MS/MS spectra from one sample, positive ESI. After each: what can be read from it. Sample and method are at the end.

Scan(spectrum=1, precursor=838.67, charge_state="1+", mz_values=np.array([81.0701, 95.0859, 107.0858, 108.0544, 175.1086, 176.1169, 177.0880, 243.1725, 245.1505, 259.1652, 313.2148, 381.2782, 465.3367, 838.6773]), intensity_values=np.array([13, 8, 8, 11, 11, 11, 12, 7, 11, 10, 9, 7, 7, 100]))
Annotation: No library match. No formula scored well. Small ions: 107.0858 C8H11+, 95.0859 C7H11+, 81.0701 C6H9+. RT = 622 s

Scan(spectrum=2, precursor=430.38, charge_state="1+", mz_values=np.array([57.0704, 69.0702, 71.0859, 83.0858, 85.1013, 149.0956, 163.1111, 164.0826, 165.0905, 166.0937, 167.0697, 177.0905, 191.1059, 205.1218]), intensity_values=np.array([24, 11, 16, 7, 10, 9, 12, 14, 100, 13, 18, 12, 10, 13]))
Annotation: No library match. No formula scored well. Small ions: 85.1013 C6H13+, 83.0858 C6H11+, 71.0859 C5H11+, 69.0702 C5H9+, 57.0704 C4H9+. RT = 621 s

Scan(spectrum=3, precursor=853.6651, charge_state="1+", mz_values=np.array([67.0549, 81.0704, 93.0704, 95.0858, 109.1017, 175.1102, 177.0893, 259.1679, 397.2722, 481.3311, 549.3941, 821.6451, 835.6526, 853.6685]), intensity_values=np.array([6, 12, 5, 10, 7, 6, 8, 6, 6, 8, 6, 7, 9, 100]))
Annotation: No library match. No formula scored well. Small ions: 109.1017 C8H13+, 95.0858 C7H11+, 93.0704 C7H9+, 81.0704 C6H9+. RT = 621 s

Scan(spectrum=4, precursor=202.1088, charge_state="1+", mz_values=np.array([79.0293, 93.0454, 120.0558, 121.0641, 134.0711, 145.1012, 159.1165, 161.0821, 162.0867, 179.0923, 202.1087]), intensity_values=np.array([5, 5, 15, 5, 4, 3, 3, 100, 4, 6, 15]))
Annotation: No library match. No formula scored well. Small ions: 161.0821 C8H9N4+, 120.0558 C6H6N3+, 93.0454 C5H5N2+. RT = 627 s

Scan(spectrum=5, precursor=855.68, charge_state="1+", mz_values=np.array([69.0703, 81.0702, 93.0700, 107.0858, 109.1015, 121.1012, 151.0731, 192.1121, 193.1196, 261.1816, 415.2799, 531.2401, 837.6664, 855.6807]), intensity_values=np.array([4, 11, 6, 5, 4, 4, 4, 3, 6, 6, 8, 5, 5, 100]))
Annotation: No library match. No formula scored well. Small ions: 109.1015 C8H13+, 107.0858 C8H11+, 93.0700 C7H9+, 81.0702 C6H9+, 69.0703 C5H9+. RT = 621 s

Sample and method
Source: Euphorbiaceae
Mass spectrometer: Q-Exactive Plus
Preparation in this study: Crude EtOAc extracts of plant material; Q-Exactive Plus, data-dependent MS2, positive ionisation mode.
Extract: ethyl acetate
Setting: New Caledonia
Method: Q-Exactive Plus, ddMS2, positive mode
Material: plant crude extract
Study: New Caledonian Euphorbiaceae part1
